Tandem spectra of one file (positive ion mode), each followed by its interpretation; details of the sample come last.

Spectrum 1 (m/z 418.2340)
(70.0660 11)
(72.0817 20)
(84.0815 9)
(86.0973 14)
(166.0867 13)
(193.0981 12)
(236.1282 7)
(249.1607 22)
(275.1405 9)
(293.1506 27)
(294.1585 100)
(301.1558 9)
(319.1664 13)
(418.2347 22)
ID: Ranked ion formulas (unconfirmed): C22H32N3O5+ (score 0.78, explains 93%). Top candidate: [M+H]+ of C22H31N3O5. If C22H32N3O5+: assigned ions: 293.1506 C15H21N2O4+, 249.1607 C14H21N2O2+, 72.0817 C4H10N+. It comes off at 11.3 min.

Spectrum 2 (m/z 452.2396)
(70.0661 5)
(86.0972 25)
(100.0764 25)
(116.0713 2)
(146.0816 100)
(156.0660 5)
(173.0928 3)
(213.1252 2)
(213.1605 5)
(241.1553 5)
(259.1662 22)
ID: Assigned ions: 146.0816 C6H12NO3+, 100.0764 C5H10NO+. C22H34N3O7+; most likely C22H33N3O7 as [M+H]+. No structure assigned. Class: Carboxylic acids and derivatives. It comes off at 11.3 min.

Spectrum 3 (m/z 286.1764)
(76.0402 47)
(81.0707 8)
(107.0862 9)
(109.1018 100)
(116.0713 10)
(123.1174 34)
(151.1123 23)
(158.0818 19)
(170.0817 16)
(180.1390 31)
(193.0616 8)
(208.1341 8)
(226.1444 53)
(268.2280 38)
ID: Tentative composition C13H24N3O4+. Another ion of the same compound would help confirm this. It comes off at 11.3 min.

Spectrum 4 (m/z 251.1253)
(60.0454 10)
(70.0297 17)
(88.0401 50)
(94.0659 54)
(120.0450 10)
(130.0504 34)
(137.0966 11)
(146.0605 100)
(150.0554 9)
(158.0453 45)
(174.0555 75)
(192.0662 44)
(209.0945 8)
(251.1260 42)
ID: Small ions: 130.0504 C5H8NO3+, 88.0401 C3H6NO2+, 70.0297 C3H4NO+. It comes off at 11.3 min.

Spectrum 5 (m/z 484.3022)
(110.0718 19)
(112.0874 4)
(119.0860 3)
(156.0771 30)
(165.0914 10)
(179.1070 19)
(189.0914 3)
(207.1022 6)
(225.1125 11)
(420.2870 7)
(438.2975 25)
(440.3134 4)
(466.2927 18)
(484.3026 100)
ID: Ranked ion formulas (unconfirmed): C24H42N3O7+ (score 0.70, explains 100%). Top candidate: [M+H]+ of C24H41N3O7. Mass differences fit H2O to 466.2927, CO2 to 440.3134, CH2O2 to 438.2975, CH2O2 + H2O to 420.2870. Small ions: 156.0771 C6H10N3O2+, 112.0874 C5H10N3+, 110.0718 C5H8N3+. It comes off at 11.4 min.

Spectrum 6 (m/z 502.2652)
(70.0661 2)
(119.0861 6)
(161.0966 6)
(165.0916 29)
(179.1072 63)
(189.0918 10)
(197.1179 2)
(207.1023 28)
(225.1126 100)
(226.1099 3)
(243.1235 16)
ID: Tentative composition C24H40NO10+. Another ion of the same compound would help confirm this. It comes off at 11.4 min.

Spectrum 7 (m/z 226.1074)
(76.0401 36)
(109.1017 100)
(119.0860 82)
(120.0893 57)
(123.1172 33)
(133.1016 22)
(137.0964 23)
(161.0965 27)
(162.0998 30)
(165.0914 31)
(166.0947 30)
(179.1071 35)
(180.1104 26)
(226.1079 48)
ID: Peaks explained: 119.0860 C9H11+, 109.1017 C8H13+. Tentative composition C11H16NO4+. It comes off at 11.4 min.

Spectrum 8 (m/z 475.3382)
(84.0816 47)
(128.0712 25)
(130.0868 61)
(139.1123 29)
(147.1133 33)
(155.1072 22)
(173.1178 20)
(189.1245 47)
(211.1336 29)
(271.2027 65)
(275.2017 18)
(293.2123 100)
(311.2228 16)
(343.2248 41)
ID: Assigned ions: 271.2027 C14H27N2O3+, 189.1245 C8H17N2O3+, 130.0868 C6H12NO2+, 84.0816 C5H10N+. Tentative composition C24H47N2O7+. It comes off at 11.4 min.

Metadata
Sample origin: Mus musculus
Instrument: Q-Exactive
Study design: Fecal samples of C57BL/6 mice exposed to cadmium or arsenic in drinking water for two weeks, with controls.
This injection: time: 2 weeks exposure; method: nanoLC Q-Exactive positive DDA; medium: drinking water; material: feces; strain: C57BL/6
Study: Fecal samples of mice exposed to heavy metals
